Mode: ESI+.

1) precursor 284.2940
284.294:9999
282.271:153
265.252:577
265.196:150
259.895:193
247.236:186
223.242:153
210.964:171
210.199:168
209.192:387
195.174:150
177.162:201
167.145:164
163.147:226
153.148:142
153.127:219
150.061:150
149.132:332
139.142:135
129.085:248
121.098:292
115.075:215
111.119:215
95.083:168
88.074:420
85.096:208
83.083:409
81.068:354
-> Best ion formula, uncertain: C18H38NO+. Elutes at 7.7 min.

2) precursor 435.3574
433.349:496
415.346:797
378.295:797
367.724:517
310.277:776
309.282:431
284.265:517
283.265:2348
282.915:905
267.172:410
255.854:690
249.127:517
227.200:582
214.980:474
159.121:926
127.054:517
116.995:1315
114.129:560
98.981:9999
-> Ion formula C24H52O4P+; adduct and structure open. A better scan would help confirm this. Some main peaks are unassigned, so the spectrum may be mixed. Elutes at 7.8 min.

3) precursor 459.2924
459.292:7338 "precursor"
284.266:1706
283.262:9999 "C18H35O2+"
239.235:430 "C16H31O+"
221.134:558
177.113:1593
133.084:1647
89.057:1720
-> Best ion formula, uncertain: C24H43O8+. A better scan would help confirm this. Elutes at 7.4 min.

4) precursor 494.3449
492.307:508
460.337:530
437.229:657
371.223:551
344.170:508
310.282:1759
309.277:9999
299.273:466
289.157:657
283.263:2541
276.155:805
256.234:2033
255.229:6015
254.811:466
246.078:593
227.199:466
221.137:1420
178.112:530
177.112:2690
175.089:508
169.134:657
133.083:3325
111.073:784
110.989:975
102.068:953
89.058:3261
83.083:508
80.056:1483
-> Best ion formula, uncertain: C28H48NO6+. A better scan would help confirm this. Elutes at 7.5 min.

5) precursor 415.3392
413.294:1174
310.281:1047
309.278:9999 "C20H37O2+"
297.281:763
283.269:410
160.085:453
135.117:523 "C10H15+"
133.029:410
-> Likely formula C24H46O5 ([M+H]+, ion C24H47O5+). A better scan would help confirm this. Elutes at 7.8 min.
Candidates for C24H46O5 [M+H]+, with the chance of each: 2-[2-(2-hydroxyethoxy)ethoxy]ethyl (Z)-octadec-9-enoate, CCCCCCCCC=CCCCCCCCC(=O)OCCOCCOCCO, p=48% | something else, p=52%

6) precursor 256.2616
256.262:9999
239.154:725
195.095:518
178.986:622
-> Best ion formula, uncertain: C16H34NO+. A better scan would help confirm this. Elutes at 7.8 min.

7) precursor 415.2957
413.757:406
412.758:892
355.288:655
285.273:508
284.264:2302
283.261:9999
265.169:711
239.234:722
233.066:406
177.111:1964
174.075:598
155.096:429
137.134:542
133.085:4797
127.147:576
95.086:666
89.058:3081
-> Low-mass fragments fit 127.147 C9H19+, 95.086 C7H11+. Formula: undetermined. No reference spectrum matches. Elutes at 7.4 min.

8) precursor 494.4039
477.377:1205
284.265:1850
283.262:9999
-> Ion formula C26H56NO7+; adduct and structure open. Some main peaks are unassigned, so the spectrum may be mixed. Elutes at 7.6 min.

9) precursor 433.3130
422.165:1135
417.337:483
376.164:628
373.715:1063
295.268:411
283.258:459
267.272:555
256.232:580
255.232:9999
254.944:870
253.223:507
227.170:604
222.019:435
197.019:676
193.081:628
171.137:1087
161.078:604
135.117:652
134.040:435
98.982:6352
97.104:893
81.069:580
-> Low-mass fragments fit 135.117 C10H15+, 81.069 C6H9+. Formula: undetermined. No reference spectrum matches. Elutes at 7.5 min.

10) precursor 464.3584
464.358:641 "precursor"
447.335:712
445.235:498
428.367:558
427.356:439
284.266:1649
283.262:9999 "C18H35O2+"
273.186:415
89.061:1115
-> Best ion formula, uncertain: C24H50NO7+. Elutes at 7.5 min.
Candidates for C24H46O7 [M+NH4]+, with the chance of each: CCCCCCCCCCCCCCCCCC(=O)OC1(CO)OC(CO)C(O)C1O, p=10% | CCCCCCC(O)CCCCCCCCCCC(=O)OC(CO)C1OCC(O)C1O, p=7% | CCCCCCCCCCCCCCCC(CC(=O)O)OC1OC(C)C(O)C(O)C1O, p=4% | something else, p=79%

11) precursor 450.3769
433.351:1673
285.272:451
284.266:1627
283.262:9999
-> Ion formula C24H52NO6+; adduct and structure open. Some main peaks are unassigned, so the spectrum may be mixed. Elutes at 7.7 min.

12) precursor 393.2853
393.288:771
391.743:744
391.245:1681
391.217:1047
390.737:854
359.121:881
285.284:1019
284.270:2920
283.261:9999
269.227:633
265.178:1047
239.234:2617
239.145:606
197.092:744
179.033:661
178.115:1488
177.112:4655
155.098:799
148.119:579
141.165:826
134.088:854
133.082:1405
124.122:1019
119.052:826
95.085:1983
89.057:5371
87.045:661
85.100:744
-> Low-mass fragments fit 95.085 C7H11+, 85.100 C6H13+. Formula: undetermined. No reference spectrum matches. Elutes at 7.4 min.

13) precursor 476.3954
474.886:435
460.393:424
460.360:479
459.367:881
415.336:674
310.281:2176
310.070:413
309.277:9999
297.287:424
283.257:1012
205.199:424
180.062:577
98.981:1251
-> Ion formula C26H54NO6+; adduct and structure open. Some main peaks are unassigned, so the spectrum may be mixed. Elutes at 7.8 min.

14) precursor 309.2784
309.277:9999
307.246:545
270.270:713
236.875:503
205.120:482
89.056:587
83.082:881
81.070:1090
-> Best ion formula, uncertain: C20H37O2+. Elutes at 7.7 min.

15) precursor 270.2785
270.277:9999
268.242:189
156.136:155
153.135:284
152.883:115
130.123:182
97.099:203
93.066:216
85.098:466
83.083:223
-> Best ion formula, uncertain: C17H36NO+. Elutes at 7.6 min.

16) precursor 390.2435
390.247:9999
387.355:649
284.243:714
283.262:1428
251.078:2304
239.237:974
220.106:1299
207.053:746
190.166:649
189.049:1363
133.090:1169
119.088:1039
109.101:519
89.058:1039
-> Best ion formula, uncertain: C23H36NO2S+. A better scan would help confirm this. Elutes at 7.4 min.

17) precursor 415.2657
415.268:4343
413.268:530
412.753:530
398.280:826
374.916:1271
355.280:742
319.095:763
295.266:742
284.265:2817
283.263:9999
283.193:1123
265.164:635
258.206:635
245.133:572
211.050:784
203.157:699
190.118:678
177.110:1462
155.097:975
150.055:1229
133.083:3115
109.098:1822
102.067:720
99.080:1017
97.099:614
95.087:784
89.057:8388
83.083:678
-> Best ion formula, uncertain: C20H40NaO7+. Another ion of the same compound would help confirm this. Elutes at 7.4 min.

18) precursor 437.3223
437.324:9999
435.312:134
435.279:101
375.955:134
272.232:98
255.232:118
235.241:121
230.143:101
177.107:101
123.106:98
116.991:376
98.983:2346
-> Best ion formula, uncertain: C24H46NaO5+. Another ion of the same compound would help confirm this. Elutes at 7.8 min.

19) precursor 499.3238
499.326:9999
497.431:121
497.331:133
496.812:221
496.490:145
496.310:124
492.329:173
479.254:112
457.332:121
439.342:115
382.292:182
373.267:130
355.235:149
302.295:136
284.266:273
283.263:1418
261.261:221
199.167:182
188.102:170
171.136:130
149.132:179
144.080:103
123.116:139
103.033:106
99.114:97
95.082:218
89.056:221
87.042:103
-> Low-mass fragments fit 149.132 C11H17+, 144.080 C10H10N+, 123.116 C9H15+. Formula: undetermined. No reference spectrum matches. Elutes at 7.4 min.

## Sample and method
Sample origin: Homo sapiens
MS platform: maXis impact HD
Preparation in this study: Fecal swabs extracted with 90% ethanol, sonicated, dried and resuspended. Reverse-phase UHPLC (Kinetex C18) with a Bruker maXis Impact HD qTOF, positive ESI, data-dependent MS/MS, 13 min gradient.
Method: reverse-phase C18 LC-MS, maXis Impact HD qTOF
Material: stool (fecal swab)
Extract: 90% ethanol-water
Study: American Gut Phase 1 - Metabolomics
Accession: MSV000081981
